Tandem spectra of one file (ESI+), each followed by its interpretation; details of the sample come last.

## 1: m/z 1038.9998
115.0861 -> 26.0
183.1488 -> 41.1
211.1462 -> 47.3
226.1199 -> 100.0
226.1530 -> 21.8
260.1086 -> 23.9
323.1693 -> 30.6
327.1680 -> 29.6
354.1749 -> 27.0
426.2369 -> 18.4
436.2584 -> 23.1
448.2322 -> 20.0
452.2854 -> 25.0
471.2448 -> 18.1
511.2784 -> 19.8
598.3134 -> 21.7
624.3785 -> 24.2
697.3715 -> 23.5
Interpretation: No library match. No formula scored well. Small ions: 115.0861 C5H11N2O+. It comes off at 5.0 min.

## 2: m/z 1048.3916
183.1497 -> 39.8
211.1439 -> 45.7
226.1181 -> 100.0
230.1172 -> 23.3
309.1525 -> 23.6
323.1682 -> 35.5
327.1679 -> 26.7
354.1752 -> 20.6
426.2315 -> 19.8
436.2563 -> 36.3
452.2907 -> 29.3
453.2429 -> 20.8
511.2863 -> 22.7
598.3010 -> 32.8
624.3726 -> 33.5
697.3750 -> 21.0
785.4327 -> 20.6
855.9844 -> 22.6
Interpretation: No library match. No formula scored well. It comes off at 5.1 min.

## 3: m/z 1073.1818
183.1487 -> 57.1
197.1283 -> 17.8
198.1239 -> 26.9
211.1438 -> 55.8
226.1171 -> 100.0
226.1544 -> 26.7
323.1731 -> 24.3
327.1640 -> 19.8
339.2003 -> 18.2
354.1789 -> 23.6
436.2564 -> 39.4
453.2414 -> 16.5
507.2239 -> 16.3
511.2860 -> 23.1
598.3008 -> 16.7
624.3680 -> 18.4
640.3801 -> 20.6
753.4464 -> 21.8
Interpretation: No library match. No formula scored well. It comes off at 5.2 min.

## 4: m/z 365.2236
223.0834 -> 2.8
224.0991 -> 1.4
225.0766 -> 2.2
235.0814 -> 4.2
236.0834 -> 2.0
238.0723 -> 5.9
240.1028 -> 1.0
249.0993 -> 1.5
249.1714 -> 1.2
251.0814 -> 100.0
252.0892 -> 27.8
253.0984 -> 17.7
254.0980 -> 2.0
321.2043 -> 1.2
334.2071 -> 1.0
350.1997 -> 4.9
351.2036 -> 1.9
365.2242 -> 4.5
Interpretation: Tentatively 1-(methylamino)-4-(octylamino)anthracene-9,10-dione, CCCCCCCCNc1ccc(NC)c2c1C(=O)c1ccccc1C2=O or a related isomer (C23H28N2O2, [M+H]+). Likely class: Anthracenes. Confidence 0.52. It comes off at 8.6 min.
Possible structures for C23H28N2O2 [M+H]+ (probability): 1-(methylamino)-4-(octylamino)anthracene-9,10-dione, CCCCCCCCNc1ccc(NC)c2c1C(=O)c1ccccc1C2=O: 35% | 1-(2-ethylhexylamino)-4-(methylamino)anthracene-9,10-dione, CCCCC(CC)CNc1ccc(NC)c2c1C(=O)c1ccccc1C2=O: 20% | not listed: 45%
Peak assignments: m/z 251.0814 C15H11N2O2+ | m/z 252.0892 C15H12N2O2+• | m/z 253.0984 C15H13N2O2+ | m/z 365.2242 precursor

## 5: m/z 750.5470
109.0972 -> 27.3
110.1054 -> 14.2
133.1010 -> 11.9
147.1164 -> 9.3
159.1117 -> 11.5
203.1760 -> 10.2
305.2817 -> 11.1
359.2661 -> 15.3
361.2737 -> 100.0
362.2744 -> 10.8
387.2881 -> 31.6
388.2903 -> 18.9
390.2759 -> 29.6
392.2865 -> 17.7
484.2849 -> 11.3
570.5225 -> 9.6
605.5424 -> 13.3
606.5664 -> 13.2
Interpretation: Composition C43H77NO7P+; not identified further. Likely class: Glycerophospholipids. A better scan would help confirm this. Confidence 0.94. It comes off at 9.9 min.
Peak assignments: m/z 133.1010 C10H13+ | m/z 147.1164 C11H15+ | m/z 361.2737 C23H37O3+ | m/z 387.2881 C25H39O3+ | m/z 390.2759 C20H41NO4P+ | m/z 570.5225 C38H68NO2+

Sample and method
Sample origin: Homo sapiens
Mass spectrometer: maXis
This injection: method: positive ESI, C18 RP-UPLC, maXis Impact, 5 uL injection; material: breast milk; extract: methanol-water (4:1); clinical group: healthy
